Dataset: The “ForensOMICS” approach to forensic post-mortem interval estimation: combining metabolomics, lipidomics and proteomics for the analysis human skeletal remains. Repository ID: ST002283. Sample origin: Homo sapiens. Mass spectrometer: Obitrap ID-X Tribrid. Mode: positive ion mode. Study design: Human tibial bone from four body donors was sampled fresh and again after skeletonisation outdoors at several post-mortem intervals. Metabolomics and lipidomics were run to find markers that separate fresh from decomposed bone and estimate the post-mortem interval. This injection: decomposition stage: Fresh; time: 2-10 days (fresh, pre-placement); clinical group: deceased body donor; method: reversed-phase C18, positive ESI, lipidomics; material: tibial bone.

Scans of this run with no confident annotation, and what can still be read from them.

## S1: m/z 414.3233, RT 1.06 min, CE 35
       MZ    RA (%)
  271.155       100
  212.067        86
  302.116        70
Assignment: Ion formula probably C23H44NO5+. This scan alone may not settle the call.

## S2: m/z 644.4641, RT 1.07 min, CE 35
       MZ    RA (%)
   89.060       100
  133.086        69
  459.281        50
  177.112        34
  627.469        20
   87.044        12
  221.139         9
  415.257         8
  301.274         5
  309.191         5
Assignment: By mass alone: 89.060 C4H9O2+, 87.044 C4H7O2+. Often a marker: 89.060 (polyethylene glycol unit); isomers are possible. No confident formula. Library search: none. The spectrum may be mixed.

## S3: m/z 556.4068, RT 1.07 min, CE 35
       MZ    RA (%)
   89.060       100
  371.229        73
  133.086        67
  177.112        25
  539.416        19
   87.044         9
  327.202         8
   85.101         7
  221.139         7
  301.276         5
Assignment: By mass alone: 89.060 C4H9O2+, 87.044 C4H7O2+, 85.101 C6H13+. Often a marker: 89.060 (polyethylene glycol unit); isomers are possible. No confident formula. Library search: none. The spectrum may be mixed.

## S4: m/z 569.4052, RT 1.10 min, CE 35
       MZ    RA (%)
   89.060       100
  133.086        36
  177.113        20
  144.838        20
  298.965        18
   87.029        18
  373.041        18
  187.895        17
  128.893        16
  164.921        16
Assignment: Ion formula probably C32H57O8+. The spectrum may be mixed.

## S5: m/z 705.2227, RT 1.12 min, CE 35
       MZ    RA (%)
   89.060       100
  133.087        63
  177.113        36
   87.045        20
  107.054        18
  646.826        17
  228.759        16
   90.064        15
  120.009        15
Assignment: By mass alone: 89.060 C4H9O2+, 87.045 C4H7O2+. Often a marker: 89.060 (polyethylene glycol unit); isomers are possible. No confident formula. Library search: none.

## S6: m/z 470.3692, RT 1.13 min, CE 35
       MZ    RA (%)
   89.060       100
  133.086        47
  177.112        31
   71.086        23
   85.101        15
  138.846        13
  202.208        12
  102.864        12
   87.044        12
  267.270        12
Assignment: Ion formula probably C23H52NO8+. The spectrum may be mixed.
Peaks: 71.086 C5H11+; 85.101 C6H13+; 87.044 C4H7O2+; 89.060 C4H9O2+; 177.112 C8H17O4+
Structure candidates for C23H48O8 [M+NH4]+, most likely first: 29% CCCCCCCCCOCCOCCOCCOCCOCCOCCOCCO; 71% other

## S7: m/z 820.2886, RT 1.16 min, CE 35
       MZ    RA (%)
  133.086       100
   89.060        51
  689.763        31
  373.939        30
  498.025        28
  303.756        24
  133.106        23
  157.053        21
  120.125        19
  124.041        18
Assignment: By mass alone: 89.060 C4H9O2+. Often a marker: 89.060 (polyethylene glycol unit); isomers are possible. No confident formula. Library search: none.

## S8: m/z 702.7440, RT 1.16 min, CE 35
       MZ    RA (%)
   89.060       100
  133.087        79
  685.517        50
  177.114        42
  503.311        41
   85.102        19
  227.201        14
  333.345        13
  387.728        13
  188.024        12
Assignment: By mass alone: 89.060 C4H9O2+, 85.102 C6H13+. Often a marker: 89.060 (polyethylene glycol unit); isomers are possible. No confident formula. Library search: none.
